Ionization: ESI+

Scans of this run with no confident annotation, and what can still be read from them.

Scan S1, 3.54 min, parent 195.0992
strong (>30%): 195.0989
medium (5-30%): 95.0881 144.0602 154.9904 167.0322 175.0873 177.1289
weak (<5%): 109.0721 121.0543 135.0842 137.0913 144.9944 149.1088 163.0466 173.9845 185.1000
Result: Best ion formula, uncertain: C9H16NaO3+. This scan alone may not settle the call.

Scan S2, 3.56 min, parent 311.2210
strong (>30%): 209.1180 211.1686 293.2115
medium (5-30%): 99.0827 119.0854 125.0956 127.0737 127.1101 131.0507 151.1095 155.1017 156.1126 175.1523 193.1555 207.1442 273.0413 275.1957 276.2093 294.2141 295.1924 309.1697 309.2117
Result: Peaks explained: 293.2115 C18H29O3+, 211.1686 C13H23O2+, 119.0854 C9H11+. Best ion formula, uncertain: C18H31O4+. Much of the strong signal is not assigned to this ion.

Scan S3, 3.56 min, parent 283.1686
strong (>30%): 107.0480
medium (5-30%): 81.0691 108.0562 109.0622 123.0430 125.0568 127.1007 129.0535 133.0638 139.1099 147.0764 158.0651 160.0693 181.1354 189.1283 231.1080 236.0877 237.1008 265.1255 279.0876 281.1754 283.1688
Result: Best ion formula, uncertain: C19H23O2+.

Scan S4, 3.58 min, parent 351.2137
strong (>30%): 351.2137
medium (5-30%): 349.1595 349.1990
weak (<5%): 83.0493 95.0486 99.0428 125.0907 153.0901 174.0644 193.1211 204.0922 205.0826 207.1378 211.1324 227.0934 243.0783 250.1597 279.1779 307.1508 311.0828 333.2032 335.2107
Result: Mass differences fit H2O to 333.2032. Best ion formula, uncertain: C18H32NaO5+. This scan alone may not settle the call.

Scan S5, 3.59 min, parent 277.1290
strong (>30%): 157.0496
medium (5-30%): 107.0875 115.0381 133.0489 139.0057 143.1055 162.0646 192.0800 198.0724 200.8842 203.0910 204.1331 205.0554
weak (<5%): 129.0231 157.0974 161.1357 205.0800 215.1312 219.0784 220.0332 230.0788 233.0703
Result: [M+H]+ of C12H20O7; best candidate, uncertain: Triethyl citrate, CCOC(=O)CC(O)(CC(=O)OCC)C(=O)OCC. Likely class: Carboxylic acids and derivatives.
Ranked candidates for C12H20O7 [M+H]+: Triethyl citrate, CCOC(=O)CC(O)(CC(=O)OCC)C(=O)OCC, p=58% | none of these, p=42%

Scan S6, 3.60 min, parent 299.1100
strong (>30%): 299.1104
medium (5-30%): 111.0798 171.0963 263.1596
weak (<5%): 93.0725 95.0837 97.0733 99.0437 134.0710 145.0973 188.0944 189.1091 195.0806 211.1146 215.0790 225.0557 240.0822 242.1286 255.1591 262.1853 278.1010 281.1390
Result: Best ion formula, uncertain: C12H20NaO7+. This scan alone may not settle the call.

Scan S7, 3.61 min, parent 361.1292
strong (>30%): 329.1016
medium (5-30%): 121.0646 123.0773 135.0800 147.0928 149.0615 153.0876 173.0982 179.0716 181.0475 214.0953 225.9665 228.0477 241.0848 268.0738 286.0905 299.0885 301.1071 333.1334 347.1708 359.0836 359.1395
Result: Mass differences fit CO to 333.1334, CH4O to 329.1016, C2H4O2 to 301.1071. Best ion formula, uncertain: C19H21O7+. This scan alone may not settle the call.

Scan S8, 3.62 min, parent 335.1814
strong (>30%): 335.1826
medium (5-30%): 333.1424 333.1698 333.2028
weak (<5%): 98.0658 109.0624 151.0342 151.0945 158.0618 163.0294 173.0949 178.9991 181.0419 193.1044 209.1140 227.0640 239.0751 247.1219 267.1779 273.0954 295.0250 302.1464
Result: Best ion formula, uncertain: C17H28NaO5+. This scan alone may not settle the call.

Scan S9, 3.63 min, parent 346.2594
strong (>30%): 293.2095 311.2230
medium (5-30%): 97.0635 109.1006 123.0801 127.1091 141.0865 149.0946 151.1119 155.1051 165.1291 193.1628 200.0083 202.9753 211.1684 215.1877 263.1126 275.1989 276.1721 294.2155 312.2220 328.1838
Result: Composition C18H36NO5+; not identified further. This scan alone may not settle the call.

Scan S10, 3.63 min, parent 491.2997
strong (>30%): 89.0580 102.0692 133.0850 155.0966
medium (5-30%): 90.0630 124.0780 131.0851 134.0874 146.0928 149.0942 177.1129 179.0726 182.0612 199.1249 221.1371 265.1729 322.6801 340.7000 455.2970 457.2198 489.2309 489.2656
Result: Best ion formula, uncertain: C28H43O7+. Much of the strong signal is not assigned to this ion.

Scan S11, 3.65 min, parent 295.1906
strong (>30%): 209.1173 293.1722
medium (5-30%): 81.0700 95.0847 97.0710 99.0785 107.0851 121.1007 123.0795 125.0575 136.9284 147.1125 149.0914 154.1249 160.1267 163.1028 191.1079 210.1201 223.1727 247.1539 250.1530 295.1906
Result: Fragments: 209.1173 C12H17O3+, 123.0795 C8H11O+, 121.1007 C9H13+, 81.0700 C6H9+. Composition C17H27O4+; not identified further.

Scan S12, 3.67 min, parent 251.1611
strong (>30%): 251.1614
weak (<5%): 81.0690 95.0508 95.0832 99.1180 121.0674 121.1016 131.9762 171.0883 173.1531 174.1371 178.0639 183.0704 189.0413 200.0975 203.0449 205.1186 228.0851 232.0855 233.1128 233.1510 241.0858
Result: Mass differences fit H2O to 233.1510, C2H6O to 205.1186. Best ion formula, uncertain: C13H24NaO3+. This scan alone may not settle the call.

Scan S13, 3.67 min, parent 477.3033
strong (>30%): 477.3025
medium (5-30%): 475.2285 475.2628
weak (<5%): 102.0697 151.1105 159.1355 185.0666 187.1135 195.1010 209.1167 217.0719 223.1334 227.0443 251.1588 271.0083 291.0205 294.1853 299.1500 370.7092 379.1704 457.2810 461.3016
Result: No confident match or formula.

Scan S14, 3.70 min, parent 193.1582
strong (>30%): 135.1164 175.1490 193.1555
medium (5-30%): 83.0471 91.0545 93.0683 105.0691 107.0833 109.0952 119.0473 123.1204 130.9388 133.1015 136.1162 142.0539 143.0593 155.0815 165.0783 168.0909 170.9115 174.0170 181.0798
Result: Fragments with one fitting formula: 135.1164 C10H15+, 133.1015 C10H13+, 91.0545 C7H7+.

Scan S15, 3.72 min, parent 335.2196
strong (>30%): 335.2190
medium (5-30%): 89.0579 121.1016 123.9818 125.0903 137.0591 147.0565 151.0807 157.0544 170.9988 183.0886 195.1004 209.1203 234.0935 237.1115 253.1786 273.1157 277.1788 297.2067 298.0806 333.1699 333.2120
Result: Best ion formula, uncertain: C18H32NaO4+. This scan alone may not settle the call.
